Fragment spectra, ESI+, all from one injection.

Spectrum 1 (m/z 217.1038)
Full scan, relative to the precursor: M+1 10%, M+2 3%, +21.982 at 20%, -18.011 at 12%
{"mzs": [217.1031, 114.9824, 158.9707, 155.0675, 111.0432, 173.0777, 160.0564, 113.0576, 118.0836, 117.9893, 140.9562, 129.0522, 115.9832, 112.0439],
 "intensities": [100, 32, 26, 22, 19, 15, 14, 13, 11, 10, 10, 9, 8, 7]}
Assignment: Best ion formula, uncertain: C10H17O5+. The call may need more than this one scan. tR 3.7 min. Energy setting: 14.9.

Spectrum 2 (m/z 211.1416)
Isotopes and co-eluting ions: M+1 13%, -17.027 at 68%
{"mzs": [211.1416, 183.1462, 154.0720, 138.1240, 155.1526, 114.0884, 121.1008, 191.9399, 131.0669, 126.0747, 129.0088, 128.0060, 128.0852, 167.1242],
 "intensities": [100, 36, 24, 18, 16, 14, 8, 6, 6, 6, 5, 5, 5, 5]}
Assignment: [M+H]+ of C11H18N2O2; a weak lead is Cyclo(proline-leucine), CC(C)CC1NC(=O)C2CCCN2C1=O or something close to it. tR 3.8 min. Energy setting: 14.

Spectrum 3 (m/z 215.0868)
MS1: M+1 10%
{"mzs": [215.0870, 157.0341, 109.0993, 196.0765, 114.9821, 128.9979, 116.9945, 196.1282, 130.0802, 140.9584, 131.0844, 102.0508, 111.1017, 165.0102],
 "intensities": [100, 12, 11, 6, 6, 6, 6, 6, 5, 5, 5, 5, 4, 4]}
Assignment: Fragments with one fitting formula: 131.0844 C10H11+. tR 3.9 min. Energy setting: 15.

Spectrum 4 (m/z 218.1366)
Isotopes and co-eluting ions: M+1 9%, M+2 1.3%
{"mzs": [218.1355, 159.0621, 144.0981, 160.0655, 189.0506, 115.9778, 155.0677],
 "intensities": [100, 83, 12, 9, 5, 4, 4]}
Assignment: The ion is C10H20NO4+. This scan alone may not settle the call. tR 3.9 min. Energy setting: 15.

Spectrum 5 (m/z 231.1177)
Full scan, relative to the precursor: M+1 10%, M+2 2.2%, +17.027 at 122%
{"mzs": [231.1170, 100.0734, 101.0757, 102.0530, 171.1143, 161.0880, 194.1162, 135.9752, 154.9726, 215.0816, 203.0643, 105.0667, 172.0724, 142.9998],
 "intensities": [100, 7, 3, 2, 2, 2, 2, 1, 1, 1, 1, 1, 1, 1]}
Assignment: Best ion formula, uncertain: C9H20NaO5+. This ion alone may not settle the call. tR 3.9 min. Energy setting: 16.

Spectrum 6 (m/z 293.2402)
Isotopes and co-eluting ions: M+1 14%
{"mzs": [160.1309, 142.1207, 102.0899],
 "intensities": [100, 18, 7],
 "ion": ["C8H18NO2+", "C8H16NO+", "C5H12NO+"]}
Assignment: [M+H]+ of C14H32N2O4; best candidate, uncertain: Edetol, CC(O)CN(CCN(CC(C)O)CC(C)O)CC(C)O. tR 4.0 min. Energy setting: 21.
Candidates for C14H32N2O4 [M+H]+, with the chance of each: Edetol, CC(O)CN(CCN(CC(C)O)CC(C)O)CC(C)O 51% | other 49%

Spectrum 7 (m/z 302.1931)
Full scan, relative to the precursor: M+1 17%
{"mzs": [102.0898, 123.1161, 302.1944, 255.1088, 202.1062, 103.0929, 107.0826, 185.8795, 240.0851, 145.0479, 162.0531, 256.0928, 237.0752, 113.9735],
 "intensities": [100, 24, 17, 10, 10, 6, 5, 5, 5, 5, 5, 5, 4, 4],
 "ion": ["C5H12NO+", "C9H15+", "C15H28NO5+ precursor", "", "C9H16NO4+", "", "", "", "", "C6H9O4+", "C9H8NO2+", "", "", ""]}
Assignment: Best ion formula, uncertain: C15H28NO5+. tR 4.0 min. Energy setting: 22.

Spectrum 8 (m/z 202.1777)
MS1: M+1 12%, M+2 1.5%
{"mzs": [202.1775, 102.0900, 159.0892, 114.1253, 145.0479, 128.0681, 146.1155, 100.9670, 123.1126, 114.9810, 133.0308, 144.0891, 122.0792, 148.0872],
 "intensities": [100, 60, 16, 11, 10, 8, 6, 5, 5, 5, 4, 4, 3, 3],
 "ion": ["C11H24NO2+ precursor", "C5H12NO+", "", "", "", "", "C7H16NO2+", "", "", "", "", "", "", ""]}
Assignment: Best ion formula, uncertain: C11H24NO2+. tR 4.1 min. Energy setting: 14.
Candidates for C11H23NO2 [M+H]+, with the chance of each: 4-Hydroxy-1-(2-hydroxyethyl)-2,2,6,6-tetramethylpiperidine, CC1(C)CC(O)CC(C)(C)N1CCO 21% | other 79%

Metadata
Species: Homo sapiens
Acquired on: Agilent 6550 QTOF
Method: RPLC positive mode
Material: follicular fluid
Sample: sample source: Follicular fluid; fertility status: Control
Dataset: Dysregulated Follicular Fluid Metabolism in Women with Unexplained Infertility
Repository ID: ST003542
